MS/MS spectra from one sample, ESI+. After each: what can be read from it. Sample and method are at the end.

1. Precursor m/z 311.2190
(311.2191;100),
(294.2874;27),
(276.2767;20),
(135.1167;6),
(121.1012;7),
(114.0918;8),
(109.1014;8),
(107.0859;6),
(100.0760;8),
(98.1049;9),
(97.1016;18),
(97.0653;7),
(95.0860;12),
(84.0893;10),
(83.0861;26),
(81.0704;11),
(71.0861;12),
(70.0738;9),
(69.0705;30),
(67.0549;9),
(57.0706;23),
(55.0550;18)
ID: Tentative composition C16H32NaO4+. The spectrum may be mixed. Observed at 10.6 min. CE 40.
Fragment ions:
  311.2191 C16H32NaO4+ (precursor)
  135.1167 C10H15+
  121.1012 C9H13+
  109.1014 C8H13+
  107.0859 C8H11+
  97.1016 C7H13+
  97.0653 C6H9O+
  95.0860 C7H11+
  83.0861 C6H11+
  81.0704 C6H9+
  71.0861 C5H11+
  69.0705 C5H9+
  67.0549 C5H7+
  57.0706 C4H9+
  55.0550 C4H7+

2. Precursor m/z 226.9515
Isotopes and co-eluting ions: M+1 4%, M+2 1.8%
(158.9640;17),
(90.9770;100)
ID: Probably not a sample metabolite as such: salt cluster ion, C3HO4F3Na3+. Observed at 10.6 min. CE 40.

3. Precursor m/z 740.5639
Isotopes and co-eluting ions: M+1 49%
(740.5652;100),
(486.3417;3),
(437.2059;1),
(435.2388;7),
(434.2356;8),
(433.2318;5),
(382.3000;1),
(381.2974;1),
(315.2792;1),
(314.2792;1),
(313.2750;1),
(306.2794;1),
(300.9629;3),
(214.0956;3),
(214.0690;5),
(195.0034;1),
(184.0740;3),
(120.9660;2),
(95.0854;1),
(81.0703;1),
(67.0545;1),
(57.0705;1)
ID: Small ions: 95.0854 C7H11+, 81.0703 C6H9+, 67.0545 C5H7+, 57.0705 C4H9+. Formula: undetermined. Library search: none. Observed at 10.6 min. CE 40.

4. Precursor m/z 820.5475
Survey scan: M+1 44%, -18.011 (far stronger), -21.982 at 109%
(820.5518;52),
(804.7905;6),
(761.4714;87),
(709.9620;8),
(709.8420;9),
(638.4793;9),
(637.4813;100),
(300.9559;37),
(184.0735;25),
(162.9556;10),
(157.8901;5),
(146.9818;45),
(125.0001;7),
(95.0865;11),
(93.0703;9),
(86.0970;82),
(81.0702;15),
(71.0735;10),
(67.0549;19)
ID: Tentative composition C44H80NNaO9P+. Observed at 10.6 min. CE 40.
Fragment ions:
  820.5518 C44H80NNaO9P+ (precursor)
  761.4714 C41H71NaO9P+ (loss of C3H9N)
  146.9818 C2H5NaO4P+
  95.0865 C7H11+
  93.0703 C7H9+
  86.0970 C5H12N+
  81.0702 C6H9+
  67.0549 C5H7+

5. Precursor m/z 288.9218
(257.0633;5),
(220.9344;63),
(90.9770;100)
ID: Reads as inorganic or metal-containing ion. Observed at 10.6 min. CE 40.

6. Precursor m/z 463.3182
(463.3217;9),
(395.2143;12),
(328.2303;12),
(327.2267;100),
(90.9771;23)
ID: Ion formula C29H44NaO3+; adduct and structure open. Another ion of the same compound would help confirm this. The spectrum may be mixed. Observed at 10.6 min. CE 40.

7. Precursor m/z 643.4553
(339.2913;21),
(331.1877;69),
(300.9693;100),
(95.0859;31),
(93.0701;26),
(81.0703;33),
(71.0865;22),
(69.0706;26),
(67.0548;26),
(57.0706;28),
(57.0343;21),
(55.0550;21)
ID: Tentative composition C37H64NaO7+. Another ion of the same compound would help confirm this. The spectrum may be mixed. Observed at 10.6 min. CE 40.
Fragment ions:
  339.2913 C21H39O3+
  331.1877 C18H28NaO4+
  95.0859 C7H11+
  93.0701 C7H9+
  81.0703 C6H9+
  71.0865 C5H11+
  69.0706 C5H9+
  67.0548 C5H7+
  57.0706 C4H9+
  57.0343 C3H5O+
  55.0550 C4H7+

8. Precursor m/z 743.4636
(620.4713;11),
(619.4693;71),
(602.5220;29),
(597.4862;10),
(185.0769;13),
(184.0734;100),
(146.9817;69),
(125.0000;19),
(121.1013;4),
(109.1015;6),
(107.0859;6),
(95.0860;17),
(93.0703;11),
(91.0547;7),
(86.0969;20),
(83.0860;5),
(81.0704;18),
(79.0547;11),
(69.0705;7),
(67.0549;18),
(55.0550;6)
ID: Small ions: 109.1015 C8H13+, 107.0859 C8H11+, 95.0860 C7H11+, 93.0703 C7H9+, 91.0547 C7H7+, 86.0969 C5H12N+, 81.0704 C6H9+, 79.0547 C6H7+, 69.0705 C5H9+, 67.0549 C5H7+, 55.0550 C4H7+. Formula: undetermined. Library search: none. The spectrum may be mixed. Observed at 10.6 min. CE 40.

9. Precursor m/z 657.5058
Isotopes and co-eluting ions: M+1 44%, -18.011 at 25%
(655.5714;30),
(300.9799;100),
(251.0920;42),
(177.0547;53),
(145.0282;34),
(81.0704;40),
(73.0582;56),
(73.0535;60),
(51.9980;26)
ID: Ion formula C39H70NaO6+; adduct and structure open. A better scan would help confirm this. Observed at 10.6 min. CE 40.

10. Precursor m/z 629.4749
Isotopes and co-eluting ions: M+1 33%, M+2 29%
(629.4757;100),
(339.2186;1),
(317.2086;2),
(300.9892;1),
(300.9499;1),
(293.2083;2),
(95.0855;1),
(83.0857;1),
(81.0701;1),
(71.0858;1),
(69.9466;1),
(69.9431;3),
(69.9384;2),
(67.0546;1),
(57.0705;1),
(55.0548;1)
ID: Ion formula C37H66NaO6+; adduct and structure open. Class: Glycerolipids. Observed at 10.6 min. CE 40.
Fragment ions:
  629.4757 C37H66NaO6+ (precursor)
  339.2186 C19H31O5+
  317.2086 C18H30NaO3+
  293.2083 C16H30NaO3+
  95.0855 C7H11+
  83.0857 C6H11+
  81.0701 C6H9+
  71.0858 C5H11+
  67.0546 C5H7+
  57.0705 C4H9+
  55.0548 C4H7+

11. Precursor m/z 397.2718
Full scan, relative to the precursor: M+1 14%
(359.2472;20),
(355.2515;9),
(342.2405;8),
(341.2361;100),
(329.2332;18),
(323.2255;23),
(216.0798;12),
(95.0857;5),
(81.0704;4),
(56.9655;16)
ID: Ion formula C21H42KO4+; adduct and structure open. Another ion of the same compound would help confirm this. Some main peaks are unassigned, so the spectrum may be mixed. Observed at 10.6 min. CE 40.

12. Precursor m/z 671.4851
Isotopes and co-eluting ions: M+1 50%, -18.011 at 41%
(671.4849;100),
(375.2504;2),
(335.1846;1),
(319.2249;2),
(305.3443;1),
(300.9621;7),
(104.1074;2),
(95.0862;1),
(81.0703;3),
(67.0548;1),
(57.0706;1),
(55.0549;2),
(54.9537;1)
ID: Tentative composition C39H68NaO7+. Observed at 10.6 min. CE 40.
Fragment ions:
  671.4849 C39H68NaO7+ (precursor)
  375.2504 C21H36NaO4+
  319.2249 C18H32NaO3+
  95.0862 C7H11+
  81.0703 C6H9+
  67.0548 C5H7+
  57.0706 C4H9+
  55.0549 C4H7+

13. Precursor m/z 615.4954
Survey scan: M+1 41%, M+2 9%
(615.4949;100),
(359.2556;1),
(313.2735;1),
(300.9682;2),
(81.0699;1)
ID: Ion formula C37H68NaO5+; adduct and structure open. A better scan would help confirm this. Observed at 10.6 min. CE 40.

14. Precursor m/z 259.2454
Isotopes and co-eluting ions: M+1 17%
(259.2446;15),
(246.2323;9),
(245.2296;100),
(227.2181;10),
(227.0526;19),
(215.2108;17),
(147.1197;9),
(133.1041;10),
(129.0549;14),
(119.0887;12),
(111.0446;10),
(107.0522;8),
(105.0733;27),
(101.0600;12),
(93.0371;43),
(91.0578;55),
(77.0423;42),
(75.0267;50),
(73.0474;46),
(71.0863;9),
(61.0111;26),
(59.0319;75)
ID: Small ions: 71.0863 C5H11+. Formula: undetermined. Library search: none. Observed at 10.6 min. CE 40.

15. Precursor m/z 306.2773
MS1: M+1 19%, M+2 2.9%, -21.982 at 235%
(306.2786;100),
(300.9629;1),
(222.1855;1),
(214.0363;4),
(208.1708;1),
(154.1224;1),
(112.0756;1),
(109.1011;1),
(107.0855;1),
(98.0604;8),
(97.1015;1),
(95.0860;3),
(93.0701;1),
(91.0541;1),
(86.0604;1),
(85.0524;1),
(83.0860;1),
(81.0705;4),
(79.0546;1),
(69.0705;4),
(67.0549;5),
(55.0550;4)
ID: C20H36NO+; most likely C20H35NO as [M+H]+. No structure assigned. Observed at 10.6 min. CE 40.
Fragment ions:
  306.2786 C20H36NO+ (precursor)
  222.1855 C14H24NO+ (loss of C6H12)
  208.1708 C13H22NO+ (loss of C7H14)
  154.1224 C9H16NO+
  112.0756 C6H10NO+
  109.1011 C8H13+
  107.0855 C8H11+
  98.0604 C5H8NO+
  97.1015 C7H13+
  95.0860 C7H11+
  93.0701 C7H9+
  91.0541 C7H7+
  86.0604 C4H8NO+
  83.0860 C6H11+
  81.0705 C6H9+
  79.0546 C6H7+
  69.0705 C5H9+
  67.0549 C5H7+
  55.0550 C4H7+
Chance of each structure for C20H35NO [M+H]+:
  2-[(8Z,11Z)-heptadeca-8,11-dienyl]-4,5-dihydro-1,3-oxazole, CCCCCC=CCC=CCCCCCCCC1=NCCO1: 30%
  not listed: 70%

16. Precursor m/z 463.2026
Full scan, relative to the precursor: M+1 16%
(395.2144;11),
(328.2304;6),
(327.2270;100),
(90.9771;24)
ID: Formula: undetermined. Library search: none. Observed at 10.6 min. CE 40.

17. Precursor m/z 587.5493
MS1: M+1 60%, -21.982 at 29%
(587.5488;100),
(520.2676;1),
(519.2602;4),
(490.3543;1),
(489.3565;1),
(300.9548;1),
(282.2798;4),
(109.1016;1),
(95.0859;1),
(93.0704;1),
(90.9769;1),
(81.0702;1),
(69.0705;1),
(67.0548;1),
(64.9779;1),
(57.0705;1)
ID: Ion formula C36H72N2NaO2+; adduct and structure open. Another ion of the same compound would help confirm this. Observed at 10.7 min. CE 40.

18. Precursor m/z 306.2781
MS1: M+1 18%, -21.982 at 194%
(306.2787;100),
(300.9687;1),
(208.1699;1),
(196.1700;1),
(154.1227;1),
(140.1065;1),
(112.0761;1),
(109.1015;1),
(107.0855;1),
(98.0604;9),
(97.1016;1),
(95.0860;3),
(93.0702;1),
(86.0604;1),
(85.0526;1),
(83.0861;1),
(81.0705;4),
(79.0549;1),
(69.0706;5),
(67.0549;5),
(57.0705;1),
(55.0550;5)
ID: C20H36NO+; most likely C20H35NO as [M+H]+. No structure assigned. Observed at 10.7 min. CE 40.
Fragment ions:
  306.2787 C20H36NO+ (precursor)
  208.1699 C13H22NO+ (loss of C7H14)
  196.1700 C12H22NO+
  154.1227 C9H16NO+
  140.1065 C8H14NO+
  112.0761 C6H10NO+
  109.1015 C8H13+
  107.0855 C8H11+
  98.0604 C5H8NO+
  97.1016 C7H13+
  95.0860 C7H11+
  93.0702 C7H9+
  86.0604 C4H8NO+
  83.0861 C6H11+
  81.0705 C6H9+
  79.0549 C6H7+
  69.0706 C5H9+
  67.0549 C5H7+
  57.0705 C4H9+
  55.0550 C4H7+
Chance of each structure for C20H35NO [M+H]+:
  2-[(8Z,11Z)-heptadeca-8,11-dienyl]-4,5-dihydro-1,3-oxazole, CCCCCC=CCC=CCCCCCCCC1=NCCO1: 30%
  not listed: 70%

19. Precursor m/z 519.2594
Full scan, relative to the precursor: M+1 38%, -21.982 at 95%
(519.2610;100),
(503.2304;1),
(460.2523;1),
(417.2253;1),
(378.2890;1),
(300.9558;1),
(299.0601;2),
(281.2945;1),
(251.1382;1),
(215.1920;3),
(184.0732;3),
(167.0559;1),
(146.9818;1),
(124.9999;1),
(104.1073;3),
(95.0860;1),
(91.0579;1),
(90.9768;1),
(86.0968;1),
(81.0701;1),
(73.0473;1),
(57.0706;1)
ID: Small ions: 104.1073 C5H14NO+, 95.0860 C7H11+, 86.0968 C5H12N+, 81.0701 C6H9+, 57.0706 C4H9+. Commonly read as 104.1073 (choline), though other structures fit. Formula: undetermined. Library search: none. Observed at 10.7 min. CE 40.

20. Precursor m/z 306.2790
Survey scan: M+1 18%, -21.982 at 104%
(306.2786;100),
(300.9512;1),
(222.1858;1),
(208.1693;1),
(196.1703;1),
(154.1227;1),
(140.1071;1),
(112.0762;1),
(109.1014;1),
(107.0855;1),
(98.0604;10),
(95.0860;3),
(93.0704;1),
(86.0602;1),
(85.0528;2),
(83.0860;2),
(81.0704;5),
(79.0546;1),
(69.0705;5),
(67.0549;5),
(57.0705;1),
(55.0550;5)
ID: C20H36NO+; most likely C20H35NO as [M+H]+. No structure assigned. Observed at 10.7 min. CE 40.
Fragment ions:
  306.2786 C20H36NO+ (precursor)
  222.1858 C14H24NO+ (loss of C6H12)
  208.1693 C13H22NO+ (loss of C7H14)
  196.1703 C12H22NO+
  154.1227 C9H16NO+
  140.1071 C8H14NO+
  112.0762 C6H10NO+
  109.1014 C8H13+
  107.0855 C8H11+
  98.0604 C5H8NO+
  95.0860 C7H11+
  93.0704 C7H9+
  86.0602 C4H8NO+
  83.0860 C6H11+
  81.0704 C6H9+
  79.0546 C6H7+
  69.0705 C5H9+
  67.0549 C5H7+
  57.0705 C4H9+
  55.0550 C4H7+
Chance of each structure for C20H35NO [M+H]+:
  2-[(8Z,11Z)-heptadeca-8,11-dienyl]-4,5-dihydro-1,3-oxazole, CCCCCC=CCC=CCCCCCCCC1=NCCO1: 30%
  not listed: 70%

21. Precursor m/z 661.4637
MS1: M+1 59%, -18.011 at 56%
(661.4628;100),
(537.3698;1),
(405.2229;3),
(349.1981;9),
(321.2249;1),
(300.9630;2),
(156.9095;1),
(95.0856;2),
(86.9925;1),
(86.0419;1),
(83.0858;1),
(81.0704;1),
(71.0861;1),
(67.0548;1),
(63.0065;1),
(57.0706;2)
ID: C37H66NaO8+; most likely C37H66O8 as [M+Na]+. No structure assigned. Class: Fatty Acyls. Observed at 10.7 min. CE 40.
Fragment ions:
  661.4628 C37H66NaO8+ (precursor)
  349.1981 C18H30NaO5+
  95.0856 C7H11+
  83.0858 C6H11+
  81.0704 C6H9+
  71.0861 C5H11+
  67.0548 C5H7+
  57.0706 C4H9+
Chance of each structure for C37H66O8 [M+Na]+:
  CCCCCCCCCCCCCCCC(=O)OCC(O)COC(=O)CC=CCC1C(O)CC(O)C1C=CC(O)CCCCC: 7%
  CCCCCC(O)C=CC1C(O)CC(O)C1CC=CCC(=O)OCC(O)COC(=O)CCCCCCCCCCCCC(C)C: 6%
  not listed: 87%

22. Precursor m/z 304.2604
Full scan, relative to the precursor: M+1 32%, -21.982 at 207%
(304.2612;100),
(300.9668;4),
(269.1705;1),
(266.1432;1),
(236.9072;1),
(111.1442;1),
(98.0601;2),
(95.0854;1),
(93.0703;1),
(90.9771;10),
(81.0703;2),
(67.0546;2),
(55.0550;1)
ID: Tentative composition C18H35NNaO+. May be an in-source fragment. Observed at 10.7 min. CE 40.

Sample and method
Organism: Triticum aestivum
Acquired on: Thermo Q Exactive HF-X Orbitrap
Method: positive polarity, C18
Material: grain
Extract: 80% methanol
Strain: Zhengmai 7698
Sample: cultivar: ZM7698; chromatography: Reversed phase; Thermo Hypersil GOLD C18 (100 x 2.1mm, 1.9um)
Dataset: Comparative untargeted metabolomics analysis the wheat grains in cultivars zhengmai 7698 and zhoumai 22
